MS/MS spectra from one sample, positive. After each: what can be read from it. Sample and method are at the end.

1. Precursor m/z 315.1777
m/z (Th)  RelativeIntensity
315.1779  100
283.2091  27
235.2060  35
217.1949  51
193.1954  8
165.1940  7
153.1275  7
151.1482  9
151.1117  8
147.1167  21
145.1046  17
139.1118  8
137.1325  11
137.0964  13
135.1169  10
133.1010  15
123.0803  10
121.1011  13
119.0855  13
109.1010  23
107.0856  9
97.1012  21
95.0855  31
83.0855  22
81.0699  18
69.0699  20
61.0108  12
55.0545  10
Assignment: Candidate ion formulas, none certain: C20H27OS+, score 0.87. Assuming C20H27OS+: peaks explained: 217.1949 C16H25+, 153.1275 C10H17O+, 151.1482 C11H19+, 151.1117 C10H15O+, 147.1167 C11H15+, 145.1046 C8H17S+, 139.1118 C9H15O+, 137.1325 C10H17+, 137.0964 C9H13O+, 135.1169 C10H15+, 133.1010 C10H13+, 123.0803 C8H11O+, 121.1011 C9H13+, 119.0855 C9H11+, 109.1010 C8H13+, 107.0856 C8H11+, 97.1012 C7H13+, 95.0855 C7H11+, 83.0855 C6H11+, 81.0699 C6H9+, 69.0699 C5H9+, 61.0108 C2H5S+, 55.0545 C4H7+. RT 1567 s.

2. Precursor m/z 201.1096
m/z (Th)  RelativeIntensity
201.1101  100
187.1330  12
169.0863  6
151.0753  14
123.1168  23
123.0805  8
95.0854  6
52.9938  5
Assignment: Ion formula probably C8H18NaO4+. This spectrum alone may not be enough to confirm it. RT 1570 s.

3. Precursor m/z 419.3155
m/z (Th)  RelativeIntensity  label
346.7271  7
253.0407  7
216.9498  24
161.0534  6
154.0508  6
149.0235  100  C8H5O3+
122.8368  6
102.8879  6
96.0532  7
85.1011  28  C6H13+
71.0856  39  C5H11+
63.0537  5
57.0702  11  C4H9+
Assignment: Likely Diisononyl phthalate, CC(C)CCCCCCOC(=O)c1ccccc1C(=O)OCCCCCCC(C)C or a close isomer (C26H42O4, [M+H]+). Class: Benzene and substituted derivatives. A better scan would help confirm this. RT 1575 s.
Ranked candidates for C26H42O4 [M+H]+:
  0.71 Diisononyl phthalate, CC(C)CCCCCCOC(=O)c1ccccc1C(=O)OCCCCCCC(C)C
  0.07 Bis(3,5,5-trimethylhexyl) phthalate, CC(CCOC(=O)c1ccccc1C(=O)OCCC(C)CC(C)(C)C)CC(C)(C)C
  0.22 not listed

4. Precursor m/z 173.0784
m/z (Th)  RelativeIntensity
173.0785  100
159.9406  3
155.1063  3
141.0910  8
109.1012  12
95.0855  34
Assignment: Ion formula probably C6H14NaO4+. This spectrum alone may not be enough to confirm it. RT 1576 s.

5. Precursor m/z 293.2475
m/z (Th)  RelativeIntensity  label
293.2476  89  C19H33O2+ precursor
261.2218  30  C18H29O+ (CH4O lost)
243.2110  21  C18H27+ (CH6O2 lost)
187.1481  11
179.1429  8  C12H19O+
177.1273  7  C12H17O+
173.1328  16
165.1277  9  C11H17O+
163.1480  12  C12H19+
161.1324  11  C12H17+
159.1169  8  C12H15+
151.1483  14  C11H19+
149.1326  9  C11H17+
149.0961  7  C10H13O+
147.1172  12  C11H15+
137.1326  29  C10H17+
135.1167  16  C10H15+
133.1013  7  C10H13+
131.0856  8  C10H11+
123.1168  68  C9H15+
121.1012  19  C9H13+
109.1012  84  C8H13+
107.0855  10  C8H11+
95.0856  97  C7H11+
93.0700  10  C7H9+
81.0699  100  C6H9+
69.0700  7  C5H9+
67.0544  46  C5H7+
Assignment: A weak lead: FA 18:3 methyl ester, C19H32O2, [M+H]+. RT 1582 s.

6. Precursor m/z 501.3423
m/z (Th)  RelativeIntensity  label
485.7822  6
381.3004  58  C23H41O4+
303.9074  7
287.8170  8
265.2511  7
217.0743  22
187.1263  7
174.0273  7
159.0653  100  C7H11O4+
135.1169  8  C10H15+
135.0567  6
117.0169  8
109.9660  6
88.8944  7
57.0338  7  C3H5O+
Assignment: [M+H]+ of C27H48O8; a weak lead is 2,3-diacetyloxypropyl 10-acetyloxyoctadecanoate, CCCCCCCCC(CCCCCCCCC(=O)OCC(COC(C)=O)OC(C)=O)OC(C)=O or something close to it. A better scan would help confirm this. RT 1583 s.

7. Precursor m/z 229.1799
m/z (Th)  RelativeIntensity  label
215.1647  100  C12H23O3+ (CH2 lost)
181.9434  36
161.1332  48  C12H17+ (CH8O3 lost)
151.1119  43  C10H15O+ (C3H10O2 lost)
117.8455  38
95.0856  72  C7H11+
90.9908  35
Assignment: Ion C13H25O3+, likely [M+H]+ of C13H24O3; structure open. RT 1585 s.

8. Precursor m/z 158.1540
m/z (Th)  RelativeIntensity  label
158.1540  100  C9H20NO+ precursor
102.0913  13  C5H12NO+ (C4H8 lost)
89.0382  4
Assignment: Ion C9H20NO+, likely [M+H]+ of C9H19NO; structure open. A better scan would help confirm this. RT 1587 s.

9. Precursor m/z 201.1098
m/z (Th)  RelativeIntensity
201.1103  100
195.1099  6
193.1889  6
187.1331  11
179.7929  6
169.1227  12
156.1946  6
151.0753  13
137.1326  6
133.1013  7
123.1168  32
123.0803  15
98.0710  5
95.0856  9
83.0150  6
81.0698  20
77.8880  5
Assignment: Ion formula probably C8H18NaO4+. This spectrum alone may not be enough to confirm it. RT 1592 s.

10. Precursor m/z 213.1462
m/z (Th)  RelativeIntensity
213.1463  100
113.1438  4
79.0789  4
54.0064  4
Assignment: Composition C10H22NaO3+; not identified further. This ion alone may not settle the call. RT 1592 s.

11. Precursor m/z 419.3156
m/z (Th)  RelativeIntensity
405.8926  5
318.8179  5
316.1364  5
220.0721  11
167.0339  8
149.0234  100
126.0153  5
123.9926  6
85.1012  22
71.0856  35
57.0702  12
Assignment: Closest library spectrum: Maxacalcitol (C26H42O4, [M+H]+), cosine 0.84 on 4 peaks; too weak to name it. Candidate ion formulas, none certain: C26H43O4+, score 0.81. Assuming C26H43O4+: assigned ions: 167.0339 C8H7O4+, 149.0234 C8H5O3+, 85.1012 C6H13+, 71.0856 C5H11+, 57.0702 C4H9+. RT 1596 s.

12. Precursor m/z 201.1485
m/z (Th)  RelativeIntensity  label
201.1475  64  C11H21O3+ precursor
192.8262  24
187.1331  56  C10H19O3+ (CH2 lost)
183.1018  21
169.1224  34  C10H17O2+ (CH4O lost)
169.0863  34
151.0755  68
137.1326  34  C10H17+ (CH2O2 + H2O lost)
123.1169  100  C9H15+ (C2H6O3 lost)
123.0806  61  C8H11O+ (C3H10O2 lost)
109.1013  26  C8H13+ (C3H8O3 lost)
95.0857  31  C7H11+
81.0700  53  C6H9+
66.9622  21
Assignment: Ion C11H21O3+, likely [M+H]+ of C11H20O3; structure open. RT 1597 s.

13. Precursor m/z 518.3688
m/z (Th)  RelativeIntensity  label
442.3284  5
441.3214  7  C25H45O6+ (C2H7NO2 lost)
402.2428  5
383.9246  5
381.2999  59  C23H41O4+
368.6673  6
265.2527  7  C18H33O+
169.0191  5
165.1843  4
159.0653  100  C7H11O4+
146.1675  5
Assignment: [M+NH4]+ of C27H48O8; a weak lead is 2,3-diacetyloxypropyl 12-acetyloxyoctadecanoate, CCCCCCC(CCCCCCCCCCC(=O)OCC(COC(C)=O)OC(C)=O)OC(C)=O or something close to it. RT 1603 s.
Ranked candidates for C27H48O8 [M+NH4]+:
  0.39 2,3-diacetyloxypropyl 12-acetyloxyoctadecanoate, CCCCCCC(CCCCCCCCCCC(=O)OCC(COC(C)=O)OC(C)=O)OC(C)=O
  0.07 1,3-diacetyloxypropan-2-yl 12-acetyloxyoctadecanoate, CCCCCCC(CCCCCCCCCCC(=O)OC(COC(C)=O)COC(C)=O)OC(C)=O
  0.04 2,3-diacetyloxypropyl 10-acetyloxyoctadecanoate, CCCCCCCCC(CCCCCCCCC(=O)OCC(COC(C)=O)OC(C)=O)OC(C)=O
  0.50 not listed

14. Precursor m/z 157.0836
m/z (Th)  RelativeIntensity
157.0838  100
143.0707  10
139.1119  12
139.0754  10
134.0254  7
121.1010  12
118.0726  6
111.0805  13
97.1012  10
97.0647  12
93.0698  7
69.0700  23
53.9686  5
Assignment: Ion formula probably C6H14NaO3+. This spectrum alone may not be enough to confirm it. RT 1608 s.

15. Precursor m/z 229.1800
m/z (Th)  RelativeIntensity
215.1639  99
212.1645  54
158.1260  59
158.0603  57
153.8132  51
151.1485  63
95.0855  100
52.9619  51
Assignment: Ion formula probably C13H25O3+. RT 1608 s.

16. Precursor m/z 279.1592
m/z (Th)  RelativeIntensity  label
279.1562  24  C16H23O4+ precursor
238.2887  5
215.7971  18
215.7845  9
205.0866  5  C12H13O3+ (C4H10O lost)
178.2017  5
160.8772  4
149.0234  100  C8H5O3+
121.1359  4
62.0208  4
62.0087  4
57.0703  4  C4H9+
50.0482  4
Assignment: [M+H]+ of C16H22O4; a weak lead is Dibutyl phthalate, CCCCOC(=O)c1ccccc1C(=O)OCCCC or something close to it. RT 1609 s.
Ranked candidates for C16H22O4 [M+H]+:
  0.44 Dibutyl phthalate, CCCCOC(=O)c1ccccc1C(=O)OCCCC
  0.16 Butyl isobutyl phthalate, CCCCOC(=O)c1ccccc1C(=O)OCC(C)C
  0.04 Diisobutyl phthalate, CC(C)COC(=O)c1ccccc1C(=O)OCC(C)C
  0.04 Octyl hydrogen phthalate, CCCCCCCCOC(=O)c1ccccc1C(=O)O
  0.32 not listed

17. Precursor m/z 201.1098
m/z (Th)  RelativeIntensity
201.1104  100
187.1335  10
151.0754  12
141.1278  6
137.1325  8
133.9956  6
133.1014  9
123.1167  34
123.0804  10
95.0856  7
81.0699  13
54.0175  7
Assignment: Ion formula probably C8H18NaO4+. This spectrum alone may not be enough to confirm it. RT 1613 s.

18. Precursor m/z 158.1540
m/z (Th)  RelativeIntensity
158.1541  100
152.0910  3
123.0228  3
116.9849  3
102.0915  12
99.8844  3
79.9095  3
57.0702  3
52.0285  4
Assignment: Ion C9H20NO+, likely [M+H]+ of C9H19NO; structure open. RT 1614 s.

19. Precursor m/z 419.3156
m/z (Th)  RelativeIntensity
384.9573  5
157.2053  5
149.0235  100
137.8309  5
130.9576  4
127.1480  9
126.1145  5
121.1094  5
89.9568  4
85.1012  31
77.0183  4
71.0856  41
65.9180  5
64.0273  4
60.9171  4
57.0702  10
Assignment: Candidate ion formulas, none certain: C26H43O4+, score 0.75. If right, neutral C26H42O4, [M+H]+. Assuming C26H43O4+: fragment formulas: 149.0235 C8H5O3+, 127.1480 C9H19+, 85.1012 C6H13+, 71.0856 C5H11+, 57.0702 C4H9+. RT 1617 s.

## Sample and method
Source given for the study: environmental samples
Sample metadata: material: algae extract 45% in marine DOM; method: laboratory 24; extract: PPL solid-phase extraction
Title: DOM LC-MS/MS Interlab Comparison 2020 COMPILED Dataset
